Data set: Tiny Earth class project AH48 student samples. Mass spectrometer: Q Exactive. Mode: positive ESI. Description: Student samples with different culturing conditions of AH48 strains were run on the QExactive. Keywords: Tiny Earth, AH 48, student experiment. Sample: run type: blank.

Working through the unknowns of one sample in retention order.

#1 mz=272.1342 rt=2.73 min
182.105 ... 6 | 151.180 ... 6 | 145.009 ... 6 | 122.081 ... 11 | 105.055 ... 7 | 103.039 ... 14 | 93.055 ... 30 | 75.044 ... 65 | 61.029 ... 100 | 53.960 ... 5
Candidate ion formulas, none certain: C9H22NO8+, score 0.68; C13H22NO3S+, score 0.09. Under C9H22NO8+: fragment formulas: 105.055 C4H9O3+, 103.039 C4H7O3+, 93.055 C3H9O3+, 75.044 C3H7O2+, 61.029 C2H5O2+.

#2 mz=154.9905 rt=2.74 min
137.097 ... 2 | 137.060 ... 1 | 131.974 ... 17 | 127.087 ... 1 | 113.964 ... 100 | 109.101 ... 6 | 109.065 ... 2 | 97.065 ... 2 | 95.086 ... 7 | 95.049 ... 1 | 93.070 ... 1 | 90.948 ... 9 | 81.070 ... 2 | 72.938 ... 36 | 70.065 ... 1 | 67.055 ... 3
Likely iron adduct ion: FeC4H7N2O+.

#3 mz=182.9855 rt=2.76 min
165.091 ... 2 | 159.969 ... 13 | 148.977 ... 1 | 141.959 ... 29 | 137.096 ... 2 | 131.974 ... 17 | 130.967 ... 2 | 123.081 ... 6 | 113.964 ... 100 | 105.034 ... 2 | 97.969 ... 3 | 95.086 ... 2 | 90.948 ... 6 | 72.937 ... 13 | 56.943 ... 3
Reads as inorganic or metal-containing ion.

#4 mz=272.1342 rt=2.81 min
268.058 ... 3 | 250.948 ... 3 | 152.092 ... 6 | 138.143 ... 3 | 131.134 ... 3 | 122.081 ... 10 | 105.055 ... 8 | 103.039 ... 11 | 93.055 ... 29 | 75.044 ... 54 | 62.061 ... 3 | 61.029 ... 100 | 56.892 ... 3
Candidate ion formulas, none certain: C9H22NO8+, score 0.80. Under C9H22NO8+: assigned ions: 152.092 C5H14NO4+, 105.055 C4H9O3+, 103.039 C4H7O3+, 93.055 C3H9O3+, 75.044 C3H7O2+, 61.029 C2H5O2+.

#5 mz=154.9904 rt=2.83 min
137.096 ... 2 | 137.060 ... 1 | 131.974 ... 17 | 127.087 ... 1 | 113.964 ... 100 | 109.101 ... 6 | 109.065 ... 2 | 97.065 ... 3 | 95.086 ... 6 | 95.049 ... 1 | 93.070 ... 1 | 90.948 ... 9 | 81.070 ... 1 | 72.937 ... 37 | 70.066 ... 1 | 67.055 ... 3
Reads as inorganic or metal-containing ion.

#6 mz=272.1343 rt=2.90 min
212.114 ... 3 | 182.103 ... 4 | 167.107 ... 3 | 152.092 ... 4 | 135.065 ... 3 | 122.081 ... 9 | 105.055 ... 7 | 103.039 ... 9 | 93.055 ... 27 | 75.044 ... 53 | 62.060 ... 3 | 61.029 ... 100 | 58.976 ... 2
Candidate ion formulas, none certain: C9H22NO8+, score 0.83. Under C9H22NO8+: fragments: 105.055 C4H9O3+, 103.039 C4H7O3+, 93.055 C3H9O3+, 75.044 C3H7O2+, 61.029 C2H5O2+.

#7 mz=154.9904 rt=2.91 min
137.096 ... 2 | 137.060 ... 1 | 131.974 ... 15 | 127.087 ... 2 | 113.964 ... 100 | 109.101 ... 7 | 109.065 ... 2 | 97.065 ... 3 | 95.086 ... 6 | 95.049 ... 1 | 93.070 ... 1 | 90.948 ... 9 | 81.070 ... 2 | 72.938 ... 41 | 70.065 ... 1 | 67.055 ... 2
Reads as inorganic or metal-containing ion.

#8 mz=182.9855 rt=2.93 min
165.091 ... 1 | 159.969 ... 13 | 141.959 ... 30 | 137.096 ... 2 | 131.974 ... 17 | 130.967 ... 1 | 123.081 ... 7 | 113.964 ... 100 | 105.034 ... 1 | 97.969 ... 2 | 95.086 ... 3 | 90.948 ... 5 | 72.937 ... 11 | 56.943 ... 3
Reads as inorganic or metal-containing ion.

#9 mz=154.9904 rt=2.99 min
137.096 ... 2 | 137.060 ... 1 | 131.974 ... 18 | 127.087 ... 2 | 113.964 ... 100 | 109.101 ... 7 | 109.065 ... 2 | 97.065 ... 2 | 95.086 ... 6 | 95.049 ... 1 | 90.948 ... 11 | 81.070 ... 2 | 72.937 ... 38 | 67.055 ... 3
Reads as inorganic or metal-containing ion.

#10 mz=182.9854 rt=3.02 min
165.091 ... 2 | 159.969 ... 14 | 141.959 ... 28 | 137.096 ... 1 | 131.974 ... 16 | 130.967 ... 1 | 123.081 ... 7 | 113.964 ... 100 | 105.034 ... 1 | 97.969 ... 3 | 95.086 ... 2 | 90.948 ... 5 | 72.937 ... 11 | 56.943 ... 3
Reads as inorganic or metal-containing ion.

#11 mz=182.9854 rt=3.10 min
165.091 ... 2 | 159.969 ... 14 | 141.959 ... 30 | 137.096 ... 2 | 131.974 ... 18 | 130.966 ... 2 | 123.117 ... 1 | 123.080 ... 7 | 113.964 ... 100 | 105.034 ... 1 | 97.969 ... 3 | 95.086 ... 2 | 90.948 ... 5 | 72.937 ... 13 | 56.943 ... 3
Reads as inorganic or metal-containing ion.

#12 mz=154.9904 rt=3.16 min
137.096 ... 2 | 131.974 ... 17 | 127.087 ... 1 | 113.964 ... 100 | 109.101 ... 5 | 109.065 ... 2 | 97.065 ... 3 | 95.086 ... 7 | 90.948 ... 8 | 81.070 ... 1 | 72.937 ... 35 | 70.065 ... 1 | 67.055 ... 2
Reads as inorganic or metal-containing ion.

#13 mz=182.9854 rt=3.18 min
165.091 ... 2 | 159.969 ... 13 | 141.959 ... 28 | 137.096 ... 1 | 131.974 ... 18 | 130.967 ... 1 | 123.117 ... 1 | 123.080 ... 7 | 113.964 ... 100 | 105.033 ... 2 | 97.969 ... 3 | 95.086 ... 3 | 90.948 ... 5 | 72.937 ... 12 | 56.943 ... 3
Reads as inorganic or metal-containing ion.

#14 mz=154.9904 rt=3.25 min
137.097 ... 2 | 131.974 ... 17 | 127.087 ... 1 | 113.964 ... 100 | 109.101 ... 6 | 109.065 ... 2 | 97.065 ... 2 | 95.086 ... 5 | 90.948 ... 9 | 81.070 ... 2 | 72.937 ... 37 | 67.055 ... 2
Reads as inorganic or metal-containing ion.

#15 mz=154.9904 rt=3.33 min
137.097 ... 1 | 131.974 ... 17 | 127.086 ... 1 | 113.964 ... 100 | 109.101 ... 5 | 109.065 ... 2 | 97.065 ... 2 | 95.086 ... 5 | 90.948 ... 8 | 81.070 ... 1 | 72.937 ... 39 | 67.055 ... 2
Reads as inorganic or metal-containing ion.

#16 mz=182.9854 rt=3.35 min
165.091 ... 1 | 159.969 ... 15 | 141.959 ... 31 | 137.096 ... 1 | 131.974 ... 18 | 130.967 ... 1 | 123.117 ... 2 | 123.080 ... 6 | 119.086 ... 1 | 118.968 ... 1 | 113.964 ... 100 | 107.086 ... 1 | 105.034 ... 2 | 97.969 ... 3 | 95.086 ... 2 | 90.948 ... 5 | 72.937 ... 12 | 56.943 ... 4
Reads as inorganic or metal-containing ion.
